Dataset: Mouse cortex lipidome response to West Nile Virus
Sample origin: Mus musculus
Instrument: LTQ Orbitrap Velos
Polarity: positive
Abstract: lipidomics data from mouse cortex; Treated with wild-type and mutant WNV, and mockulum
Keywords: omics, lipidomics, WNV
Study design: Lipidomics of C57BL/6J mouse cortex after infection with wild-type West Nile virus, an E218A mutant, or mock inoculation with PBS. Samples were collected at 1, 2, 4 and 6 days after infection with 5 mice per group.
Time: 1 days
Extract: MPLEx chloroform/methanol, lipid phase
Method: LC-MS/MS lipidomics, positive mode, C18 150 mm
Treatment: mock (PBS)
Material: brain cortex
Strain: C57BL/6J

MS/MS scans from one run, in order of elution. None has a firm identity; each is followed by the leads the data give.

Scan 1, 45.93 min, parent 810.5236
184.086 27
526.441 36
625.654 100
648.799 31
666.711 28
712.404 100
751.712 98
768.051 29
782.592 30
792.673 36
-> Best ion formula, uncertain: C42H78NNaO10P+.

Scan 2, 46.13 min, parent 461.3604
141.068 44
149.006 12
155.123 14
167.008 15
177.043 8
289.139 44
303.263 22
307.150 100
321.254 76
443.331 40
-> The ion is C29H49O4+. A better scan would help confirm this.

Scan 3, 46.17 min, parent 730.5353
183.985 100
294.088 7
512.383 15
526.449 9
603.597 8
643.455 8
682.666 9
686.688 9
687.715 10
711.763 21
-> Best ion formula, uncertain: C40H77NO8P+. A better scan would help confirm this.

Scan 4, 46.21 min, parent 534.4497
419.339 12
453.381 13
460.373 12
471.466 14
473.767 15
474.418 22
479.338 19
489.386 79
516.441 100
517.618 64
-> Best ion formula, uncertain: C33H60NO4+.

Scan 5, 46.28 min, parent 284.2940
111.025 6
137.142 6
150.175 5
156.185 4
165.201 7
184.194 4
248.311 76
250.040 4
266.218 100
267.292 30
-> Best ion formula, uncertain: C18H38NO+.

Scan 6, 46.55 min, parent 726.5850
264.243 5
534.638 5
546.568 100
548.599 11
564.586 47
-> The ion is C42H80NO8+. A better scan would help confirm this.

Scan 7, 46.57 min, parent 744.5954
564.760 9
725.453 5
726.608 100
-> Best ion formula, uncertain: C42H82NO9+. Some main peaks are unassigned, so the spectrum may be mixed.

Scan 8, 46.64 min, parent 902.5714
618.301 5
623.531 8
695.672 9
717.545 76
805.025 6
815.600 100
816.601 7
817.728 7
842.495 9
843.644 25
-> Best ion formula, uncertain: C47H85NO13P+. Another ion of the same compound would help confirm this. Some main peaks are unassigned, so the spectrum may be mixed.

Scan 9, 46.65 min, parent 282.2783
95.085 11 C7H11+
97.101 16 C7H13+
111.117 12 C8H15+
114.091 12 C6H12NO+
128.107 9 C7H14NO+
135.117 14 C10H15+
149.132 12 C11H17+
247.242 37 C18H31+
265.252 34 C18H33O+
282.279 100 C18H36NO+ (precursor)
-> A weak lead: FA 18:1 amide, C18H35NO, [M+H]+.

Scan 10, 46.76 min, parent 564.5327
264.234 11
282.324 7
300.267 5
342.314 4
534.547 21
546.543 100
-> Likely inorganic or metal-containing ion.

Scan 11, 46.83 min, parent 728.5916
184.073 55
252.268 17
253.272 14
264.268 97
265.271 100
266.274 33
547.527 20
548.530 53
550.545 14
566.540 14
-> Neutral losses: C6H10O5 to 566.540, C6H12O6 to 548.530.

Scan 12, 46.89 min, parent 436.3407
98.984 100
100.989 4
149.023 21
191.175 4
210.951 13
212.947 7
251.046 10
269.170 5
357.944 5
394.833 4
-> Best ion formula, uncertain: C26H46NO4+. Some main peaks are unassigned, so the spectrum may be mixed.

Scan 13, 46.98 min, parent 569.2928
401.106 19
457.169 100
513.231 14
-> Neutral losses: C4H8 to 513.231. Candidate ion formulas, none certain: C29H45O11+ (score 0.60, explains 100%). The first would be C29H44O11 as [M+H]+. Under C29H45O11+: fragment formulas: 513.231 C25H37O11+, 457.169 C21H29O11+, 401.106 C17H21O11+.

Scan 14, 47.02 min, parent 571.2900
403.103 18 C15H26NaO7P2+
458.172 9
459.166 100 C19H34NaO7P2+
515.229 14 C23H42NaO7P2+
-> [M+Na]+ of C27H50O7P2; best candidate, uncertain: Belfosdil, CCCCOP(=O)(CC(CCOc1ccccc1)CP(=O)(OCCCC)OCCCC)OCCCC.
Chance of each structure for C27H50O7P2 [M+Na]+: Belfosdil, CCCCOP(=O)(CC(CCOc1ccccc1)CP(=O)(OCCCC)OCCCC)OCCCC, p=0.57; other, p=0.43

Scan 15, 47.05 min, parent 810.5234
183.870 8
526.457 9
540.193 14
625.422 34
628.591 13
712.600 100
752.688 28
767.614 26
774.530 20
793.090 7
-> Best ion formula, uncertain: C42H78NNaO10P+.
